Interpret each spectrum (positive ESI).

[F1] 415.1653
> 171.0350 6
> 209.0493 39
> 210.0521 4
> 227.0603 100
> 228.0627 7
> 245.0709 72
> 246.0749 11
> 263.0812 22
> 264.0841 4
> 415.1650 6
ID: Likely metal adduct ion. A better scan would help confirm this. Confidence 0.76. Observed at 3.6 min.

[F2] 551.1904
> 105.0365 18
> 149.0610 100 (C9H9O2+)
> 150.0645 4
> 193.0855 5 (C11H13O3+)
> 333.0956 4 (C17H17O7+)
> 401.1636 4
> 548.3851 17
> 549.3425 6
ID: C30H31O10+; most likely C30H30O10 as [M+H]+. No structure assigned. A better scan would help confirm this. Confidence 0.77. Observed at 6.7 min.
Possible structures for C30H30O10 [M+H]+ (probability): 14% O=C(OCCOCCOC(=O)c1ccccc1C(=O)OCCOCCOC(=O)c1ccccc1)c1ccccc1 (in silico) | 86% not listed

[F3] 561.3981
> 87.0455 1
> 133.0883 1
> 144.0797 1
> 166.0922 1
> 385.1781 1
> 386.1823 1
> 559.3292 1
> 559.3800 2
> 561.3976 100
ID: Tentative composition C28H58NaO9+. A better scan would help confirm this. Observed at 7.2 min.

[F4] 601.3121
> 179.0707 19
> 259.0386 18
> 315.0990 48
> 316.1071 8
> 471.1724 11
> 499.2447 12
> 501.2588 7 (C23H43NaO8P+)
> 527.2398 21 (C24H41NaO9P+ (C4H10O lost))
> 545.2503 20 (C24H43NaO10P+ (C4H8 lost))
> 601.3109 100 (C28H51NaO10P+ precursor)
ID: C28H51NaO10P+; most likely C28H51O10P as [M+Na]+. No structure assigned. Confidence 0.84. Observed at 8.3 min.

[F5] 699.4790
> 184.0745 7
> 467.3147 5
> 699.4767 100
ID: Tentatively the lipid PC 30:4 (C38H68NO8P, [M+H]+). The selected precursor is its M+1 isotope peak. Confidence 0.51. Observed at 9.0 min.

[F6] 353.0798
> 105.0341 6 (C7H5O+ benzoyl)
> 149.0614 100 (C9H9O2+ (piece *CCOC(=O)c1ccccc1))
> 150.0670 11
> 211.0700 5
> 213.0815 5
> 271.9342 5
> 319.1998 10
> 320.1941 5
> 337.2082 52
> 338.2126 9
ID: Likely Diethylene glycol dibenzoate, O=C(OCCOCCOC(=O)c1ccccc1)c1ccccc1 (C18H18O5, [M+K]+). Confidence 0.80. Observed at 6.1 min.
Possible structures for C18H18O5 [M+K]+ (probability): 80% Diethylene glycol dibenzoate, O=C(OCCOCCOC(=O)c1ccccc1)c1ccccc1 | 20% not listed

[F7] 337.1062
> 105.0355 22 (C7H5O+ benzoyl)
> 106.0385 4
> 149.0609 14 (C9H9O2+ (piece *CCOC(=O)c1ccccc1))
> 150.0655 4
> 160.9925 13
> 161.9956 4
> 179.0040 8
> 180.0070 3
> 197.0132 4
> 337.1057 100 (C18H18NaO5+ precursor)
ID: Likely Diethylene glycol dibenzoate, O=C(OCCOCCOC(=O)c1ccccc1)c1ccccc1 (C18H18O5, [M+Na]+). Confidence 0.86. Observed at 6.1 min.
Possible structures for C18H18O5 [M+Na]+ (probability): 86% Diethylene glycol dibenzoate, O=C(OCCOCCOC(=O)c1ccccc1)c1ccccc1 | 14% not listed

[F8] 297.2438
> 93.0722 36 (C7H9+)
> 95.0891 23
> 107.0871 18 (C8H11+)
> 109.1016 36 (C8H13+)
> 121.1033 21 (C9H13+)
> 135.1184 25 (C10H15+)
> 153.1281 76 (C10H17O+)
> 169.1604 27 (C11H21O+)
> 183.1399 100 (C11H19O2+)
> 251.2381 24 (C17H31O+ (CH2O2 lost))
ID: Tentative composition C18H33O3+. A better scan would help confirm this. Confidence 0.90. Observed at 7.1 min.

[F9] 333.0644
> 105.0343 10 (C7H5O+)
> 149.0588 5 (C7H10NaO2+)
> 317.1665 5
> 333.0632 100 (C12H14N4NaO4S+ precursor)
ID: Tentatively Sulfadimethoxine, COc1cc(NS(=O)(=O)c2ccc(N)cc2)nc(OC)n1 (C12H14N4O4S, [M+Na]+). Likely class: Benzene and substituted derivatives. This ion alone may not settle the call. Confidence 0.55. Observed at 3.9 min.

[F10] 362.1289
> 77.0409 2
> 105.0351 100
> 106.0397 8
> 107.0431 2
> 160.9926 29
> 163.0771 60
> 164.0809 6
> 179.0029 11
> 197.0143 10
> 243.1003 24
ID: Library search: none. No formula scored well. Observed at 6.8 min.

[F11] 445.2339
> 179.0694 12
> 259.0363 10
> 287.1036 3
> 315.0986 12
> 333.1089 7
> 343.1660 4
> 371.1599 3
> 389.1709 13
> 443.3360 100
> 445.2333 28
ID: Tentative composition C20H39NaO7P+. Much of the strong signal is not assigned to this ion. Observed at 7.5 min.

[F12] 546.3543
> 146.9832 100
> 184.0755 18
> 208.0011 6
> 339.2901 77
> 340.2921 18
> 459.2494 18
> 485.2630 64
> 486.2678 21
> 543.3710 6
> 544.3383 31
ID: The ion is C28H53NO7P+. Observed at 6.6 min.

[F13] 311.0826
> 92.0514 20 (C6H6N+ (piece *c1ccc(N)cc1))
> 108.0461 41 (C6H6NO+)
> 154.0630 10 (C6H8N3O2+ (piece *Nc1cc(OC)nc(OC)n1))
> 156.0130 37 (C6H6NO2S+ (piece *S(=O)(=O)c1ccc(N)cc1))
> 156.0785 100 (C6H10N3O2+ (piece *Nc1cc(OC)nc(OC)n1))
> 157.0812 7
> 173.0599 9
> 218.0245 9 (C6H8N3O4S+ (piece *S(=O)(=O)Nc1cc(OC)nc(OC)n1))
> 245.1046 10 (C12H13N4O2+ (H2O2S lost))
> 311.0817 16 (C12H15N4O4S+ precursor)
ID: Likely Sulfadimethoxine, COc1cc(NS(=O)(=O)c2ccc(N)cc2)nc(OC)n1 (C12H14N4O4S, [M+H]+). Likely class: Benzene and substituted derivatives. Confidence 0.79. Observed at 3.9 min.
Possible structures for C12H14N4O4S [M+H]+ (probability): 79% Sulfadimethoxine, COc1cc(NS(=O)(=O)c2ccc(N)cc2)nc(OC)n1 | 9% sulphamoprine, COc1cc(OC)nc(NS(=O)(=O)c2ccc(N)cc2)n1 | 5% Sulfadoxine, COc1ncnc(NS(=O)(=O)c2ccc(N)cc2)c1OC | 7% not listed

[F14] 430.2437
> 81.0713 3
> 115.0420 11
> 123.1185 22 (C9H15+)
> 124.1246 5
> 159.0670 43 (C7H11O4+ (piece *CCOC(=O)CCC(=O)OC))
> 176.0951 5 (C7H14NO4+)
> 216.1238 100 (C10H18NO4+)
> 217.1282 11
> 242.1399 8 (C12H20NO4+)
> 430.2439 10 (C21H36NO8+ precursor)
ID: Likely COC(=O)CCC(=O)OCCN1C(C)(C)CC(OC(=O)CCC(=O)OC)CC1(C)C (C21H35NO8, [M+H]+). Likely class: Carboxylic acids and derivatives. Confidence 0.78. Observed at 3.4 min.
Possible structures for C21H35NO8 [M+H]+ (probability): 78% COC(=O)CCC(=O)OCCN1C(C)(C)CC(OC(=O)CCC(=O)OC)CC1(C)C | 22% not listed

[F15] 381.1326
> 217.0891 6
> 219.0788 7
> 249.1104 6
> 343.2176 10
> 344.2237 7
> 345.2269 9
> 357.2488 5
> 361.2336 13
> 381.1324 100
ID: The ion is C20H22NaO6+. A better scan would help confirm this. Observed at 6.1 min.

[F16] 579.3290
> 162.9828 8
> 180.9910 47 (C4H6O6P+)
> 216.9914 11 (C7H6O6P+)
> 219.0066 7 (C7H8O6P+)
> 235.0029 34
> 237.0537 9
> 244.9848 23 (C8H6O7P+)
> 262.9965 100
> 263.9982 7
> 319.0582 14
ID: C28H52O10P+; most likely C28H51O10P as [M+H]+. No structure assigned. Confidence 0.85. Observed at 8.3 min.
Possible structures for C28H51O10P [M+H]+ (probability): 18% CCCCOC(=O)CC(C(=O)OCCCC)P(=O)(OCCCC)C(CC(=O)OCCCC)C(=O)OCCCC (in silico) | 82% not listed

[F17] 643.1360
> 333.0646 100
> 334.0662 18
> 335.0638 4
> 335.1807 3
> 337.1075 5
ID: Tentative composition C24H28N8NaO8S2+. Confidence 0.79. Observed at 3.9 min.

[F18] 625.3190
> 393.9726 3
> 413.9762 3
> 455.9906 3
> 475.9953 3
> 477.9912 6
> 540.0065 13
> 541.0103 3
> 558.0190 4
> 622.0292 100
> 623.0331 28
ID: The ion is C30H50NaO12+. This ion alone may not settle the call. Much of the strong signal is not assigned to this ion. Observed at 5.9 min.

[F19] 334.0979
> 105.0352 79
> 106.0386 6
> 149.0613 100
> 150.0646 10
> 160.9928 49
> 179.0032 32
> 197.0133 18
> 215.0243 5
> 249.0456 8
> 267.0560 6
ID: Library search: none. No formula scored well. Observed at 6.1 min.

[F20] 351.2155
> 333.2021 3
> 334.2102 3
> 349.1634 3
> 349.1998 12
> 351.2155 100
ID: Tentative composition C18H32NaO5+. A better scan would help confirm this. Observed at 4.3 min.

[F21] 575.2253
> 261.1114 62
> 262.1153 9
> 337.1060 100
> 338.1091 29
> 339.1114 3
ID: Tentative composition C31H36NaO9+. Confidence 0.60. Observed at 4.7 min.

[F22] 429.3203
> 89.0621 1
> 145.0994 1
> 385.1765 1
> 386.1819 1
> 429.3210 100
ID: Tentative composition C24H45O6+. A better scan would help confirm this. Observed at 7.2 min.

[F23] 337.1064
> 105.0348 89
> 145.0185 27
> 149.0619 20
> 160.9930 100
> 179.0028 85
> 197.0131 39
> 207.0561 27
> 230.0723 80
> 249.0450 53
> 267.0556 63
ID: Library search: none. Ranked ion formulas (unconfirmed): C12H21N2O7S+ (91% of fragment height). Observed at 3.7 min.

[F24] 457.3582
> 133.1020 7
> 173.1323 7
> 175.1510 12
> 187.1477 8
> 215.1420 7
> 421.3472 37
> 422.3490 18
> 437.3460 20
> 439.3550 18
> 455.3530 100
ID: Tentative composition C30H47O3+. The selected precursor is its M+2 isotope peak. Confidence 0.57. Observed at 8.1 min.

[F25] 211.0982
> 77.0403 10 (C6H5+ phenyl)
> 95.0511 3
> 105.0351 100 (C7H5O+ benzoyl)
> 106.0385 5
> 149.0610 42 (C9H9O2+ (piece *CCOC(=O)c1ccccc1))
> 150.0658 3
ID: Likely 2-(2-Hydroxyethoxy)ethyl benzoate, O=C(OCCOCCO)c1ccccc1 (C11H14O4, [M+H]+). Likely class: Benzene and substituted derivatives. Confidence 0.75. Observed at 3.8 min.
Possible structures for C11H14O4 [M+H]+ (probability): 75% 2-(2-Hydroxyethoxy)ethyl benzoate, O=C(OCCOCCO)c1ccccc1 | 25% not listed

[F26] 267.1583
> 249.1486 19 (C13H22NaO3+ (H2O lost))
> 250.1527 2
> 265.1419 12
> 267.1581 100 (C13H24NaO4+ precursor)
ID: Tentatively Brassylic acid, O=C(O)CCCCCCCCCCCC(=O)O or a related isomer (C13H24O4, [M+Na]+). Confidence 0.54. Observed at 3.4 min.
Possible structures for C13H24O4 [M+Na]+ (probability): 41% Brassylic acid, O=C(O)CCCCCCCCCCCC(=O)O | 3% 7-Megastigmene-3,5,6,9-tetraol, CC(O)C=CC1(O)C(C)(C)CC(O)CC1(C)O | 56% not listed

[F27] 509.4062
> 71.0889 15
> 85.1032 28 (C6H13+)
> 87.0452 8 (C4H7O2+)
> 89.0614 73
> 99.1195 15 (C7H15+)
> 133.0878 100
> 177.1133 40
> 221.1403 9
> 246.1627 9
> 327.2012 9 (C14H31O8+)
ID: Tentative composition C27H57O8+. Confidence 0.52. Observed at 7.4 min.
Possible structures for C27H56O8 [M+H]+ (probability): 20% CCCCCCCCCCCCCOCCOCCOCCOCCOCCOCCOCCO | 4% CC(C)CCCCCCCCCCOCCOCCOCCOCCOCCOCCOCCO | 76% not listed

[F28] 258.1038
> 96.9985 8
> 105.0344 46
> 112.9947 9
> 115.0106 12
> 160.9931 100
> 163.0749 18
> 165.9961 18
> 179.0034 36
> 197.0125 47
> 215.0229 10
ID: Likely metal adduct ion. Confidence 0.55. Observed at 4.7 min.

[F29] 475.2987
> 251.0486 100
> 252.0529 15
> 307.1118 90 (C16H20O4P+)
> 308.1176 23
> 363.1732 81 (C20H28O4P+)
> 364.1799 20
> 419.2336 9 (C24H36O4P+ (C4H8 lost))
> 472.3697 28
> 473.3446 5
> 473.3880 8
ID: C28H44O4P+; most likely C28H43O4P as [M+H]+. No structure assigned. Confidence 0.89. Observed at 8.1 min.
Possible structures for C28H43O4P [M+H]+ (probability): 30% bis(2,4-ditert-butylphenyl) hydrogen phosphate, CC(C)(C)c1ccc(OP(=O)(O)Oc2ccc(C(C)(C)C)cc2C(C)(C)C)c(C(C)(C)C)c1 | 7% bis(2,6-ditert-butylphenyl) hydrogen phosphate, CC(C)(C)c1cccc(C(C)(C)C)c1OP(=O)(O)Oc1c(C(C)(C)C)cccc1C(C)(C)C | 4% CC(C)(C)CC(C)(C)c1ccc(OP(=O)(O)Oc2ccc(C(C)(C)CC(C)(C)C)cc2)cc1 | 3% bis(3,5-ditert-butylphenyl) hydrogen phosphate, CC(C)(C)c1cc(OP(=O)(O)Oc2cc(C(C)(C)C)cc(C(C)(C)C)c2)cc(C(C)(C)C)c1 | 56% not listed

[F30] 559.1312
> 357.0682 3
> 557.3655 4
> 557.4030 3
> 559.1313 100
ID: Likely siloxane background ion. A better scan would help confirm this. Confidence 0.93. Observed at 8.5 min.

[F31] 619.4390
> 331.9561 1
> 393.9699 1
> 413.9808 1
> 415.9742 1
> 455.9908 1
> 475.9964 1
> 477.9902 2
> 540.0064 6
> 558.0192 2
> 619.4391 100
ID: Tentative composition C31H64NaO10+. This ion alone may not settle the call. Observed at 7.3 min.

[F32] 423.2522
> 134.9860 26 (C3H4O4P+)
> 152.9964 21 (C3H6O5P+)
> 162.9807 37 (C4H4O5P+)
> 180.9914 100 (C4H6O6P+)
> 181.9940 4
> 182.9969 2
> 199.0025 5
> 237.0519 3
ID: Tentatively dibutyl 2-dibutoxyphosphorylbutanedioate, CCCCOC(=O)CC(C(=O)OCCCC)P(=O)(OCCCC)OCCCC (C20H39O7P, [M+H]+). Likely class: Organic phosphonic acids and derivatives. Confidence 0.64. Observed at 7.5 min.
Possible structures for C20H39O7P [M+H]+ (probability): 64% dibutyl 2-dibutoxyphosphorylbutanedioate, CCCCOC(=O)CC(C(=O)OCCCC)P(=O)(OCCCC)OCCCC | 36% not listed

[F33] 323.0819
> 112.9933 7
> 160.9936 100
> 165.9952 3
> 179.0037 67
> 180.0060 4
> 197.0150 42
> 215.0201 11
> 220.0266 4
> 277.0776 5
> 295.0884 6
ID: Likely metal adduct ion. Confidence 0.71. Observed at 4.7 min.

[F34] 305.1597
> 50.9844 6
> 137.0610 22 (C8H9O2+)
> 305.1572 100 (C12H26NaO7+ precursor)
ID: Tentatively Hexaethylene glycol, OCCOCCOCCOCCOCCOCCO (C12H26O7, [M+Na]+). This ion alone may not settle the call. Confidence 0.65. Observed at 2.2 min.

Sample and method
Sample origin: Homo sapiens
MS platform: maXis
Clinical group: pregnant
Treatment: after probiotic supplement
Method: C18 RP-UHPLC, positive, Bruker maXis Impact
Material: vaginal swab
Dataset: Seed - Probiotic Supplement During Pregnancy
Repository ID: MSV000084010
